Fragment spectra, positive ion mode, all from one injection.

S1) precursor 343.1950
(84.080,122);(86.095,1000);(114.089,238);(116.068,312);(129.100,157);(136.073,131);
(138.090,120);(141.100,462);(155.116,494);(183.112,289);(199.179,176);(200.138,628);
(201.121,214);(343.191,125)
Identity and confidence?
C15H27N4O5+; most likely C15H26N4O5 as [M+H]+. No structure assigned. Likely class: Carboxylic acids and derivatives. tR 104 s.
Chance of each structure for C15H26N4O5 [M+H]+: Asn-Ile-Pro, CCC(C)C(NC(=O)C(N)CC(N)=O)C(=O)N1CCCC1C(=O)O, p=0.14; Asn-Leu-Pro, CC(C)CC(NC(=O)C(N)CC(N)=O)C(=O)N1CCCC1C(=O)O, p=0.04; something else, p=0.82
Fragment ions: 343.191 precursor; 201.121 C9H17N2O3+; 200.138 C9H18N3O2+; 199.179 C11H23N2O+; 183.112 C9H15N2O2+; 155.116 C8H15N2O+; 141.100 C7H13N2O+; 138.090 C8H12NO+; 136.073 C6H8N4+•; 129.100 C6H13N2O+; 114.089 C6H12NO+; 86.095 C5H12N+; 84.080 C5H10N+

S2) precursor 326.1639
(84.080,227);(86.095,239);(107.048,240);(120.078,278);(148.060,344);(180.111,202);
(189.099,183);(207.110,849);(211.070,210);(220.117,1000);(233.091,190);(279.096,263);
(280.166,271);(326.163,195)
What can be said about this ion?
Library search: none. No formula scored well. Low-mass fragments fit 86.095 C5H12N+, 84.080 C5H10N+. Commonly read as 86.095 (leucine or isoleucine immonium), 84.080 (lysine or pipecolate immonium), though other structures fit. tR 105 s.

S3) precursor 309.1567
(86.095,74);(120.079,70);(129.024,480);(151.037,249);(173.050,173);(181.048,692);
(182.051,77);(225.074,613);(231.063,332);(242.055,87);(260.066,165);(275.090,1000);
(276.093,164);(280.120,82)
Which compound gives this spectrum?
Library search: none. No formula scored well. Low-mass fragments fit 86.095 C5H12N+. tR 107 s.

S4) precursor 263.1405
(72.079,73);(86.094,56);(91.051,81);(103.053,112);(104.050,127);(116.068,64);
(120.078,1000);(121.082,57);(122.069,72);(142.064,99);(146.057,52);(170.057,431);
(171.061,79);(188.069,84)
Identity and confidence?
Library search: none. No formula scored well. Low-mass fragments fit 103.053 C8H7+, 72.079 C4H10N+. tR 108 s.

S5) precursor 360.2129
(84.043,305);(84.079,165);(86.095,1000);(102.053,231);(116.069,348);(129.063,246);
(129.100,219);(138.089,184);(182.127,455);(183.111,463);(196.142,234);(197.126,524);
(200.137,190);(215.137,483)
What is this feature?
Tentatively Glu-Val-Leu, CC(C)CC(NC(=O)C(NC(=O)C(N)CCC(=O)O)C(C)C)C(=O)O or a related isomer (C16H29N3O6, [M+H]+). tR 108 s.
Chance of each structure for C16H29N3O6 [M+H]+: Glu-Val-Leu, CC(C)CC(NC(=O)C(NC(=O)C(N)CCC(=O)O)C(C)C)C(=O)O, p=0.11; Glu-Leu-Val, CC(C)CC(NC(=O)C(N)CCC(=O)O)C(=O)NC(C(=O)O)C(C)C, p=0.09; Glu-Val-Ile, CCC(C)C(NC(=O)C(NC(=O)C(N)CCC(=O)O)C(C)C)C(=O)O, p=0.04; Glu-Ile-Val, CCC(C)C(NC(=O)C(N)CCC(=O)O)C(=O)NC(C(=O)O)C(C)C, p=0.04; something else, p=0.72
Fragment ions: 215.137 C10H19N2O3+; 200.137 C9H18N3O2+; 197.126 C10H17N2O2+; 196.142 C10H18N3O+; 183.111 C9H15N2O2+; 182.127 C9H16N3O+; 138.089 C8H12NO+; 129.063 C5H9N2O2+; 116.069 C5H10NO2+; 102.053 C4H8NO2+; 86.095 C5H12N+; 84.079 C5H10N+; 84.043 C4H6NO+

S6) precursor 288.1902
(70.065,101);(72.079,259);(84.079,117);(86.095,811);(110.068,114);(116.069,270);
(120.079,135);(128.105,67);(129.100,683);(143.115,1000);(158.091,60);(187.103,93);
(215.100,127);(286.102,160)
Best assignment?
Best ion formula, uncertain: C13H26N3O4+. tR 111 s.
Fragment ions: 215.100 C9H15N2O4+; 158.091 C6H12N3O2+; 129.100 C6H13N2O+; 128.105 C7H14NO+; 116.069 C5H10NO2+; 86.095 C5H12N+; 84.079 C5H10N+; 72.079 C4H10N+; 70.065 C4H8N+

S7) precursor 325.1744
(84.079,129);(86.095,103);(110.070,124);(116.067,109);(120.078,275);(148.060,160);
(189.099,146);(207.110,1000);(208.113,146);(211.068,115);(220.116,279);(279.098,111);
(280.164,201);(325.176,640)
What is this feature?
Reads as calcium adduct ion (CaC12H31NO6+). tR 112 s.

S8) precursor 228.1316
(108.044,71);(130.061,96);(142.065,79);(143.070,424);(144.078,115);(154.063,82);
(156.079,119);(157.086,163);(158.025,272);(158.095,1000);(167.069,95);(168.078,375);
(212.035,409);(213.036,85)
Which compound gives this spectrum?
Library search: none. No formula scored well. tR 114 s.

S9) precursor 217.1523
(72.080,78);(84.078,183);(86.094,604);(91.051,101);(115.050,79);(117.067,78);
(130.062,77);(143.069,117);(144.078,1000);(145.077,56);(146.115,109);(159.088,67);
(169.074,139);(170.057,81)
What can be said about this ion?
Best ion formula, uncertain: C10H21N2O3+. The call may need more than this one scan. tR 114 s.

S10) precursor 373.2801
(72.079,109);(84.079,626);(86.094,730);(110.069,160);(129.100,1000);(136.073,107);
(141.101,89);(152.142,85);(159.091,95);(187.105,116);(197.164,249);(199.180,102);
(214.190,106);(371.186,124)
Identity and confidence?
C18H37N4O4+; most likely C18H36N4O4 as [M+H]+. No structure assigned. tR 114 s.
Chance of each structure for C18H36N4O4 [M+H]+: Lys-Ile-Ile, CCC(C)C(NC(=O)C(NC(=O)C(N)CCCCN)C(C)CC)C(=O)O, p=0.15; Ile-Lys-Ile, CCC(C)C(N)C(=O)NC(CCCCN)C(=O)NC(C(=O)O)C(C)CC, p=0.14; Lys-Ile-Leu, CCC(C)C(NC(=O)C(N)CCCCN)C(=O)NC(CC(C)C)C(=O)O, p=0.07; Lys-Leu-Ile, CCC(C)C(NC(=O)C(CC(C)C)NC(=O)C(N)CCCCN)C(=O)O, p=0.04; Leu-Lys-Ile, CCC(C)C(NC(=O)C(CCCCN)NC(=O)C(N)CC(C)C)C(=O)O, p=0.04; something else, p=0.56
Fragment ions: 214.190 C11H24N3O+; 197.164 C11H21N2O+; 187.105 C8H15N2O3+; 152.142 C10H18N+; 141.101 C7H13N2O+; 136.073 C6H8N4+•; 129.100 C6H13N2O+; 110.069 C5H8N3+; 86.094 C5H12N+; 84.079 C5H10N+; 72.079 C4H10N+

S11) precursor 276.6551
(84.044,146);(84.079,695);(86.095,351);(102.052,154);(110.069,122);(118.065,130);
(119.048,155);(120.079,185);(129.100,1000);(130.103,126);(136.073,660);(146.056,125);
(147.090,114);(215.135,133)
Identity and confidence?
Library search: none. No formula scored well. tR 122 s.

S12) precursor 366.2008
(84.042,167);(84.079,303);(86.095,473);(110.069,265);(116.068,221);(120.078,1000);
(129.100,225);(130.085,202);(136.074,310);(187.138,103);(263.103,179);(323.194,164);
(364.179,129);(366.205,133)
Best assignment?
C18H28N3O5+; most likely C18H27N3O5 as [M+H]+. No structure assigned. Likely class: Polypeptides. tR 124 s.
Chance of each structure for C18H27N3O5 [M+H]+: Leu-Phe-Ser, CC(C)CC(N)C(=O)NC(Cc1ccccc1)C(=O)NC(CO)C(=O)O, p=0.15; Leu-Ser-Phe, CC(C)CC(N)C(=O)NC(CO)C(=O)NC(Cc1ccccc1)C(=O)O, p=0.04; something else, p=0.81
Fragment ions: 323.194 C17H27N2O4+; 136.074 C8H10NO+; 130.085 C6H12NO2+; 129.100 C6H13N2O+; 116.068 C5H10NO2+; 86.095 C5H12N+

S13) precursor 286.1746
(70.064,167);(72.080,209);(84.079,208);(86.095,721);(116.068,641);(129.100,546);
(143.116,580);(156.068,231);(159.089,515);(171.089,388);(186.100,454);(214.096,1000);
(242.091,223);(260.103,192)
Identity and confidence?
C13H24N3O4+; most likely C13H23N3O4 as [M+H]+. No structure assigned. tR 125 s.
Fragment ions: 186.100 C11H12N3+; 171.089 C11H11N2+; 159.089 C10H11N2+; 143.116 C7H15N2O+; 129.100 C6H13N2O+; 116.068 C5H10NO2+; 86.095 C5H12N+; 84.079 C5H10N+; 72.080 C4H10N+; 70.064 C4H8N+

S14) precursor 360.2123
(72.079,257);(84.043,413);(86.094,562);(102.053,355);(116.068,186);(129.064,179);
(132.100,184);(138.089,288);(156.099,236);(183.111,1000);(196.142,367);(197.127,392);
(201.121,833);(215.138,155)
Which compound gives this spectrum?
Tentatively Glu-Val-Leu, CC(C)CC(NC(=O)C(NC(=O)C(N)CCC(=O)O)C(C)C)C(=O)O or a related isomer (C16H29N3O6, [M+H]+). tR 129 s.
Chance of each structure for C16H29N3O6 [M+H]+: Glu-Val-Leu, CC(C)CC(NC(=O)C(NC(=O)C(N)CCC(=O)O)C(C)C)C(=O)O, p=0.11; Glu-Leu-Val, CC(C)CC(NC(=O)C(N)CCC(=O)O)C(=O)NC(C(=O)O)C(C)C, p=0.09; Glu-Val-Ile, CCC(C)C(NC(=O)C(NC(=O)C(N)CCC(=O)O)C(C)C)C(=O)O, p=0.04; Glu-Ile-Val, CCC(C)C(NC(=O)C(N)CCC(=O)O)C(=O)NC(C(=O)O)C(C)C, p=0.04; something else, p=0.72
Fragment ions: 215.138 C10H19N2O3+; 201.121 C9H17N2O3+; 197.127 C10H17N2O2+; 196.142 C10H18N3O+; 183.111 C9H15N2O2+; 156.099 C8H14NO2+; 138.089 C8H12NO+; 132.100 C6H14NO2+; 129.064 C5H9N2O2+; 86.094 C5H12N+; 84.043 C4H6NO+; 72.079 C4H10N+

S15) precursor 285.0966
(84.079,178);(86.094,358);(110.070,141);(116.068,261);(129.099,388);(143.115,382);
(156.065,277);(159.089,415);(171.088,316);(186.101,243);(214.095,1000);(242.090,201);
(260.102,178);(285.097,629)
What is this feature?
Best ion formula, uncertain: C14H13N4O3+. tR 130 s.

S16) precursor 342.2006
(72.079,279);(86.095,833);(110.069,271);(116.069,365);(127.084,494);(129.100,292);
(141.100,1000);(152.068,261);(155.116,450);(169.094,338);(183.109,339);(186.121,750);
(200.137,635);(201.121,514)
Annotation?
Composition C16H28N3O5+; not identified further. Another ion of the same compound would help confirm this. tR 130 s.
Fragment ions: 201.121 C9H17N2O3+; 200.137 C9H18N3O2+; 186.121 C8H16N3O2+; 169.094 C8H13N2O2+; 155.116 C8H15N2O+; 152.068 C8H10NO2+; 116.069 C5H10NO2+; 86.095 C5H12N+; 72.079 C4H10N+

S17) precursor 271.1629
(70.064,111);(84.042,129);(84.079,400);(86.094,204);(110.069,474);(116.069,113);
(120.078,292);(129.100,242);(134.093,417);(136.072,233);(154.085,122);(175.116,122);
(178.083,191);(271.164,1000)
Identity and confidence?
Best ion formula, uncertain: C13H23N2O4+. This scan alone may not settle the call. tR 133 s.

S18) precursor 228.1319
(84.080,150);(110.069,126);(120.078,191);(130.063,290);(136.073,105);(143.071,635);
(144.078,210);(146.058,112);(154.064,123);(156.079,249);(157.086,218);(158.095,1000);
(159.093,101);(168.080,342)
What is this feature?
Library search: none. No formula scored well. Low-mass fragments fit 84.080 C5H10N+. Commonly read as 84.080 (lysine or pipecolate immonium), though other structures fit. tR 134 s.

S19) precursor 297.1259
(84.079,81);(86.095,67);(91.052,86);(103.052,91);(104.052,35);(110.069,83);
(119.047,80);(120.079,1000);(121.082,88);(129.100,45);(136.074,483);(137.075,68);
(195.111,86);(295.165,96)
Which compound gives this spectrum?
Tentatively H-Phe-Met-OH, CSCCC(NC(=O)C(N)Cc1ccccc1)C(=O)O or a related isomer (C14H20N2O3S, [M+H]+). Likely class: Carboxylic acids and derivatives. tR 138 s.
Chance of each structure for C14H20N2O3S [M+H]+: H-Phe-Met-OH, CSCCC(NC(=O)C(N)Cc1ccccc1)C(=O)O, p=0.68; something else, p=0.32
Fragment ions: 195.111 C10H15N2O2+; 136.074 C8H10NO+; 103.052 C8H7+; 86.095 C5H12N+; 84.079 C5H10N+

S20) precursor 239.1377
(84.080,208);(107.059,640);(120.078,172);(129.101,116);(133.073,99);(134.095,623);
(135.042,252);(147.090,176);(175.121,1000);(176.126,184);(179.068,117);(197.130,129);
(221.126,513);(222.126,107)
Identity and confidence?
C12H19N2O3+; most likely C12H18N2O3 as [M+H]+. No structure assigned. This scan alone may not settle the call. tR 138 s.
Fragment ions: 221.126 C12H17N2O2+; 179.068 C10H11O3+; 175.121 C11H15N2+; 147.090 C9H11N2+; 135.042 C8H7O2+; 134.095 C9H12N+; 129.101 C6H13N2O+; 107.059 C6H7N2+; 84.080 C5H10N+

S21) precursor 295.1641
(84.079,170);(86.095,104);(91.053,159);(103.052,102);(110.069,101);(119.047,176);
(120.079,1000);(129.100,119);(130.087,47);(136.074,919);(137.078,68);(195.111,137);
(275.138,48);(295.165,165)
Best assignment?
[M+H]+ of C15H22N2O4; probably H-Tyr-Leu-OH, CC(C)CC(NC(=O)C(N)Cc1ccc(O)cc1)C(=O)O or a near isomer. Likely class: Carboxylic acids and derivatives. tR 139 s.
Fragment ions: 295.165 precursor; 195.111 C10H15N2O2+; 136.074 C8H10NO+; 119.047 C8H7O+; 91.053 C7H7+; 86.095 C5H12N+; 84.079 C5H10N+

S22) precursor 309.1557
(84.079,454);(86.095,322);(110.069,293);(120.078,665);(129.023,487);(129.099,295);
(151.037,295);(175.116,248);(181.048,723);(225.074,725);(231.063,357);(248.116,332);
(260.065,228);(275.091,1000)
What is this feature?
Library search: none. No formula scored well. Low-mass fragments fit 86.095 C5H12N+, 84.079 C5H10N+. Commonly read as 86.095 (leucine or isoleucine immonium), 84.079 (lysine or pipecolate immonium), though other structures fit. tR 140 s.

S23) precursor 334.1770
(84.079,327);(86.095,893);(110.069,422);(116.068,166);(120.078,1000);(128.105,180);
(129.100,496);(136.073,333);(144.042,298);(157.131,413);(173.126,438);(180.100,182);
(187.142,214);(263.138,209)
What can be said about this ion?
C14H28N3O4S+; most likely C14H27N3O4S as [M+H]+. No structure assigned. This scan alone may not settle the call. tR 142 s.
Fragment ions: 263.138 C11H23N2O3S+; 187.142 C9H19N2O2+; 180.100 C10H14NO2+; 173.126 C8H17N2O2+; 157.131 C8H17N2O+; 144.042 C9H6NO+; 129.100 C6H13N2O+; 128.105 C7H14NO+; 110.069 C5H8N3+; 86.095 C5H12N+; 84.079 C5H10N+

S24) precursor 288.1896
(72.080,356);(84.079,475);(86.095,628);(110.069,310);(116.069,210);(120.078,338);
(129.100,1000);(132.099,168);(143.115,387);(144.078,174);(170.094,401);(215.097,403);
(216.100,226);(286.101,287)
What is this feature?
C13H26N3O4+; most likely C13H25N3O4 as [M+H]+. No structure assigned. This scan alone may not settle the call. tR 143 s.
Fragment ions: 170.094 C12H12N+; 144.078 C10H10N+; 143.115 C7H15N2O+; 129.100 C6H13N2O+; 116.069 C5H10NO2+; 110.069 C5H8N3+; 86.095 C5H12N+; 84.079 C5H10N+; 72.080 C4H10N+

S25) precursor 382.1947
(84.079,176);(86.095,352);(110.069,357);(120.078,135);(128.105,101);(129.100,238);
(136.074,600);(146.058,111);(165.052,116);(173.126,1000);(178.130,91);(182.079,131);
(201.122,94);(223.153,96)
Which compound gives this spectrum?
C18H28N3O6+; most likely C18H27N3O6 as [M+H]+. No structure assigned. Likely class: Polypeptides. tR 144 s.
Chance of each structure for C18H27N3O6 [M+H]+: Ser-Leu-Tyr, CC(C)CC(NC(=O)C(N)CO)C(=O)NC(Cc1ccc(O)cc1)C(=O)O, p=0.30; Ser-Ile-Tyr, CCC(C)C(NC(=O)C(N)CO)C(=O)NC(Cc1ccc(O)cc1)C(=O)O, p=0.12; something else, p=0.58
Fragment ions: 223.153 C10H23O5+; 201.122 C9H17N2O3+; 182.079 C9H12NO3+; 173.126 C8H17N2O2+; 165.052 C9H9O3+; 146.058 C9H8NO+; 136.074 C8H10NO+; 129.100 C6H13N2O+; 128.105 C7H14NO+; 86.095 C5H12N+; 84.079 C5H10N+

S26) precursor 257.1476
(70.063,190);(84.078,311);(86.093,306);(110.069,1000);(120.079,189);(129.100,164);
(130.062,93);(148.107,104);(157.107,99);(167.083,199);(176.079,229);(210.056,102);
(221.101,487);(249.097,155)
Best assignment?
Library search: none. No formula scored well. tR 144 s.

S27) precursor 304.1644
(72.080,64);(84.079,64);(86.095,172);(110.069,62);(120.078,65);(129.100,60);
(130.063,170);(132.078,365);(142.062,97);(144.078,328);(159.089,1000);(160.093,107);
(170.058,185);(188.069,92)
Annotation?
[M+H]+ of C16H21N3O3; probably tryptophylvaline, CC(C)C(NC(=O)C(N)Cc1c[nH]c2ccccc12)C(=O)O or a near isomer. Likely class: Carboxylic acids and derivatives. tR 145 s.
Chance of each structure for C16H21N3O3 [M+H]+: tryptophylvaline, CC(C)C(NC(=O)C(N)Cc1c[nH]c2ccccc12)C(=O)O, p=0.73; something else, p=0.27
Fragment ions: 188.069 C11H10NO2+; 170.058 C11H8NO+; 159.089 C10H11N2+; 144.078 C10H10N+; 132.078 C9H10N+; 130.063 C9H8N+; 129.100 C6H13N2O+; 110.069 C5H8N3+; 86.095 C5H12N+; 84.079 C5H10N+; 72.080 C4H10N+

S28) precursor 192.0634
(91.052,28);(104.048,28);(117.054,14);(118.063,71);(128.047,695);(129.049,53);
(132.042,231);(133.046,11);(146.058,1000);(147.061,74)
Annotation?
[M+H]+ of C10H9NO3, probably (2-oxo-2,3-dihydro-1H-indol-3-yl)acetic acid, O=C(O)CC1C(O)=Nc2ccccc21. Likely class: Indoles and derivatives. tR 146 s.
Chance of each structure for C10H9NO3 [M+H]+: (2-oxo-2,3-dihydro-1H-indol-3-yl)acetic acid, O=C(O)CC1C(O)=Nc2ccccc21, p=0.88; something else, p=0.12
Fragment ions: 146.058 C9H8NO+; 132.042 C8H6NO+ from *C1C(O)=Nc2ccccc21; 128.047 C9H6N+; 118.063 C8H8N+

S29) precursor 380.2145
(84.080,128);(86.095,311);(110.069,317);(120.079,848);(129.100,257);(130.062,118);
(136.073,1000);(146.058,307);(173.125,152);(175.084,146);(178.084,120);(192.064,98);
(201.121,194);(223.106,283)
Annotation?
Tentatively Leu-Thr-Phe, CC(C)CC(N)C(=O)NC(C(=O)NC(Cc1ccccc1)C(=O)O)C(C)O or a related isomer (C19H29N3O5, [M+H]+). tR 150 s.
Fragment ions: 223.106 C11H15N2O3+; 201.121 C9H17N2O3+; 192.064 C10H10NO3+; 178.084 C10H12NO2+; 175.084 C10H11N2O+; 146.058 C9H8NO+; 136.073 C8H10NO+; 129.100 C6H13N2O+; 110.069 C5H8N3+; 86.095 C5H12N+; 84.080 C5H10N+

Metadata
Source: Homo sapiens
Mass spectrometer: maXis
Study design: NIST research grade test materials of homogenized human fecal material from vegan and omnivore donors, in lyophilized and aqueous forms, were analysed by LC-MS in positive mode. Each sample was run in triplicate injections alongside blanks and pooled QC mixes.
Sample: method: positive polarity, maXis Q-TOF; material: homogenized human fecal material
Dataset: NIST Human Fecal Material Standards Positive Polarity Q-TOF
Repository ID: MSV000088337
